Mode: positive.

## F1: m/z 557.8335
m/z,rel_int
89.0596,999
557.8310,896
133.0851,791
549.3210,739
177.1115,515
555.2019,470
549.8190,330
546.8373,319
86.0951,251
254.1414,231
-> Small ions: 133.0851 C6H13O3+, 89.0596 C4H9O2+. Commonly read as 133.0851 (polyethylene glycol unit), 89.0596 (polyethylene glycol unit), though other structures fit. Retention 211 s.

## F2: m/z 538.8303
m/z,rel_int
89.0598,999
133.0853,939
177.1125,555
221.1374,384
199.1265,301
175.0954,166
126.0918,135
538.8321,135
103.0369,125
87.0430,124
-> Small ions: 133.0853 C6H13O3+, 89.0598 C4H9O2+, 87.0430 C4H7O2+. Commonly read as 133.0853 (polyethylene glycol unit), 89.0598 (polyethylene glycol unit), though other structures fit. Retention 212 s.

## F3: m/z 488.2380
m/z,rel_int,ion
345.1439,999,C18H21N2O5+ (C7H13NO2 lost)
488.2356,440,C25H34N3O7+ (precursor)
346.1453,350,
349.1321,125,
470.2239,109,
126.0923,85,
273.1233,81,C15H17N2O3+
486.2356,71,
164.0698,67,C9H10NO2+
285.1190,64,
-> Tentative composition C25H34N3O7+. This scan alone may not settle the call. (p = 0.90). Retention 212 s.

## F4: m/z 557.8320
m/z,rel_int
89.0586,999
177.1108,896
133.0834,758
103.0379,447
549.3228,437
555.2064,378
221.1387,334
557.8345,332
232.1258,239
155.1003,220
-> Small ions: 103.0379 C4H7O3+, 89.0586 C4H9O2+. Commonly read as 89.0586 (polyethylene glycol unit), though other structures fit. Retention 212 s.

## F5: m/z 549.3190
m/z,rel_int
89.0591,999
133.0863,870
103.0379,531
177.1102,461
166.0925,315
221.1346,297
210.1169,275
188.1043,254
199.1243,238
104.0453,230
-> Small ions: 103.0379 C4H7O3+, 89.0591 C4H9O2+. Commonly read as 89.0591 (polyethylene glycol unit), though other structures fit. Retention 213 s.

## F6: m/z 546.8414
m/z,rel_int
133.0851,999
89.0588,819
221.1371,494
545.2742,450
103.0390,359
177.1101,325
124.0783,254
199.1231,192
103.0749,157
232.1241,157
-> Small ions: 103.0749 C5H11O2+, 103.0390 C4H7O3+, 89.0588 C4H9O2+. Commonly read as 89.0588 (polyethylene glycol unit), though other structures fit. Retention 213 s.

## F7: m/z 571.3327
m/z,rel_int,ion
133.0859,999,C6H13O3+
89.0586,711,C4H9O2+
177.1124,611,
569.3149,277,
232.1289,263,
221.1376,243,C10H21O5+
210.1140,207,
144.0762,205,
568.2954,169,
188.1031,168,
-> Tentative composition C26H51O13+. Another ion of the same compound would help confirm this. (p = 0.71). Retention 213 s.

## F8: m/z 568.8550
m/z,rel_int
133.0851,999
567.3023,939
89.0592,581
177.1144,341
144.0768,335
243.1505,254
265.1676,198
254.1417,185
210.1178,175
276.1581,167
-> Small ions: 133.0851 C6H13O3+, 89.0592 C4H9O2+. Commonly read as 133.0851 (polyethylene glycol unit), 89.0592 (polyethylene glycol unit), though other structures fit. Retention 213 s.

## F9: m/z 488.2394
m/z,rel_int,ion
345.1438,999,C18H21N2O5+ (C7H13NO2 lost)
488.2384,407,
346.1467,172,
301.1540,92,C17H21N2O3+ (C8H13NO4 lost)
327.1353,90,C23H19O2+ (C2H15N3O5 lost)
305.1501,80,
317.1470,68,C17H21N2O4+ (C8H13NO3 lost)
285.1212,62,C16H17N2O3+
273.1252,58,
287.1343,53,
-> Ion formula C25H34N3O7+; adduct and structure open. This scan alone may not settle the call. (p = 0.92). Retention 214 s.

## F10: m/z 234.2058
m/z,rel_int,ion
234.2047,999,C12H28NO3+ (precursor)
186.1848,464,C11H24NO+ (CH4O2 lost)
187.1897,81,
118.0870,48,
88.0724,42,
122.0809,34,C4H12NO3+ (C8H16 lost)
198.1912,26,
141.0216,21,
172.1727,20,
145.0186,19,
-> C12H28NO3+; most likely C12H27NO3 as [M+H]+. No structure assigned. This scan alone may not settle the call. (p = 0.77). Retention 215 s.
Ranked candidates for C12H27NO3 [M+H]+: N,N-bis(2-hydroxyethyl)octan-1-amine oxide, CCCCCCCC[N+]([O-])(CCO)CCO, p=0.41; something else, p=0.59

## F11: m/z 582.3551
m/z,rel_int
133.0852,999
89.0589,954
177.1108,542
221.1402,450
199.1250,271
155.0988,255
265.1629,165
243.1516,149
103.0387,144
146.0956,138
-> Small ions: 146.0956 C10H12N+, 133.0852 C6H13O3+, 103.0387 C4H7O3+, 89.0589 C4H9O2+. Commonly read as 133.0852 (polyethylene glycol unit), 89.0589 (polyethylene glycol unit), though other structures fit. Retention 216 s.

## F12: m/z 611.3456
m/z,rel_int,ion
611.3397,999,C33H47N4O7+ (precursor)
468.2477,766,C26H34N3O5+ (C7H13NO2 lost)
318.1823,523,
593.3364,453,
343.1658,297,C22H21N3O+•
469.2572,229,C28H37O6+ (C5H10N4O lost)
180.1002,217,C10H14NO2+
344.1666,215,C14H24N4O6+•
345.1739,197,C14H25N4O6+
319.1812,163,
-> C33H47N4O7+; most likely C33H46N4O7 as [M+H]+. No structure assigned. Class: Tetrapyrroles and derivatives. This scan alone may not settle the call. (p = 0.83). Retention 216 s.
Ranked candidates for C33H46N4O7 [M+H]+: CCC1C(C=C2NC(Cc3[nH]c(CC4NC(=O)C(C(C)O)=C4C)c(C)c3CCC(=O)O)=C(CCC(=O)O)C2C)NC(=O)C1C, p=0.06; CC=C1C(O)NC(Cc2[nH]c(C=c3[nH]c(=C(O)C4NC(=O)C(C)C4CC)c(C)c3CCC(=O)O)c(CCC(=O)O)c2C)C1C, p=0.04; something else, p=0.90

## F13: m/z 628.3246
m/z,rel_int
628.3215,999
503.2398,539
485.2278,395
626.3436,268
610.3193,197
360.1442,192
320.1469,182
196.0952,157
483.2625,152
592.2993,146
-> Losses from the precursor: 2 H2O to 592.2993. Retention 216 s.

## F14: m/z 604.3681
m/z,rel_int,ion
133.0857,999,C6H13O3+
177.1114,729,C8H17O4+
89.0595,716,C4H9O2+
221.1406,547,C13H19NO2+•
199.1252,307,
243.1507,259,
265.1639,230,C12H25O6+
193.0478,204,C10H9O4+
601.8586,198,
117.0901,189,C6H13O2+
-> Tentative composition C30H54NO11+. This scan alone may not settle the call. (p = 0.85). Retention 217 s.

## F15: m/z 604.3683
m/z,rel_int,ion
177.1117,999,C8H17O4+
89.0589,992,C4H9O2+
133.0863,868,C6H13O3+
103.0384,431,C4H7O3+
243.1553,341,
87.0452,310,
86.0939,289,
602.3003,289,
155.0959,227,
199.1292,224,
-> Tentative composition C30H54NO11+. This scan alone may not settle the call. (p = 0.85). Retention 218 s.

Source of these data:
Source: Homo sapiens
Instrument: maXis impact HD
Study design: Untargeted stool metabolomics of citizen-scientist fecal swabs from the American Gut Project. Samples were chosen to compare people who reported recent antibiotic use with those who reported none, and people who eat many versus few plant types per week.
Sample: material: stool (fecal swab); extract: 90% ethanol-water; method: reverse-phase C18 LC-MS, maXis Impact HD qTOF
Study: American Gut Phase 1 - Metabolomics
